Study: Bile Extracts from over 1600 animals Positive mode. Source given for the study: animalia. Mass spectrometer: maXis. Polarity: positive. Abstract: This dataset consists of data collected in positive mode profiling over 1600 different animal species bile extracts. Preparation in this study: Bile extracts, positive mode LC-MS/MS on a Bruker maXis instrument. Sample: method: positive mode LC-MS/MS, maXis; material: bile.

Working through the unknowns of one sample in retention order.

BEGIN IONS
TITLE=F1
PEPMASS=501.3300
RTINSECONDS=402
202.0506 100 C11H8NO3+
146.0624 96
158.0597 65 C10H8NO+
173.0728 54 C10H9N2O+
174.0592 39
219.0817 22 C16H11O+
157.0812 17
130.0649 15 C9H8N+
237.0839 11
175.0769 11
220.0848 10
175.0548 9
219.0549 8
147.0712 8
165.1682 7
444.2846 7
201.0701 7 C16H9+
148.0090 6
END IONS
C29H45N2O5+; most likely C29H44N2O5 as [M+H]+. No structure assigned.

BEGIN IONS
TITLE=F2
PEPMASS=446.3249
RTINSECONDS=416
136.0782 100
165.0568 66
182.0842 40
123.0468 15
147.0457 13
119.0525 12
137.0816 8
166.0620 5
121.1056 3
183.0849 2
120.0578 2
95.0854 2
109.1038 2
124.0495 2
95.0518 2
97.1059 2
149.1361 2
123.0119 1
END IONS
The ion is C27H44NO4+. This scan alone may not settle the call. Some main peaks are unassigned, so the spectrum may be mixed.

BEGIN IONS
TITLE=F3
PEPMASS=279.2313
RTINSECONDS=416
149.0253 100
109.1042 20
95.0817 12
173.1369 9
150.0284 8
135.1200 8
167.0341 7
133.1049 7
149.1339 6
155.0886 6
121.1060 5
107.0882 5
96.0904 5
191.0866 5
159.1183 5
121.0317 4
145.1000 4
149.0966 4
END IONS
Ion formula probably C18H31O2+. Some main peaks are unassigned, so the spectrum may be mixed.

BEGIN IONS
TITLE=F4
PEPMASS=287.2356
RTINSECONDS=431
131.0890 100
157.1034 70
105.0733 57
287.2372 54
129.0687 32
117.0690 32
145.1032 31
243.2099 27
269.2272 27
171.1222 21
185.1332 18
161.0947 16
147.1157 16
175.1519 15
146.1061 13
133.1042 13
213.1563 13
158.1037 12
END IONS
The ion is C20H31O+. This scan alone may not settle the call. Some main peaks are unassigned, so the spectrum may be mixed.

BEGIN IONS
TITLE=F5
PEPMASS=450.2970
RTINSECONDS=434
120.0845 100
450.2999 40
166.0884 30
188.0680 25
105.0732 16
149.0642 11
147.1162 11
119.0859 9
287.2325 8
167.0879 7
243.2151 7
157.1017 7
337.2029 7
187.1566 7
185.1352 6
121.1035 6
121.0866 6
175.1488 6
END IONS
The ion is C27H41NNaO3+. Another ion of the same compound would help confirm this. Some main peaks are unassigned, so the spectrum may be mixed.

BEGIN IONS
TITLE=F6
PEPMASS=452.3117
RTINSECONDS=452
452.3123 100 C27H43NNaO3+ precursor
188.0681 50 C9H11NNaO2+
120.0822 10 C8H10N+
166.0900 8
188.0328 6 C8H7NNaO3+
189.0721 3
305.2485 3
175.1238 2
205.0915 2
184.0526 2
449.2500 2
END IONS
C27H43NNaO3+; most likely C27H43NO3 as [M+Na]+. No structure assigned.

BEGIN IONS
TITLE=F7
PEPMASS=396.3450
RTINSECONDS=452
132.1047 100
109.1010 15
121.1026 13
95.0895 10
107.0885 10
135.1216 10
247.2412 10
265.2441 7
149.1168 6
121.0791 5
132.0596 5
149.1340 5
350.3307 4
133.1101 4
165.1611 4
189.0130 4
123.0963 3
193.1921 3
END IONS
The ion is C24H46NO3+. Some main peaks are unassigned, so the spectrum may be mixed.

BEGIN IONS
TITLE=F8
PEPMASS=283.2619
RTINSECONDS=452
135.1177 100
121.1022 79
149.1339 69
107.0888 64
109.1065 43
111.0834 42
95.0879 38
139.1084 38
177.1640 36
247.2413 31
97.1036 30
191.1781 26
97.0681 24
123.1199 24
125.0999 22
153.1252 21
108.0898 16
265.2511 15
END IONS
The ion is C18H35O2+. This scan alone may not settle the call. Some main peaks are unassigned, so the spectrum may be mixed.
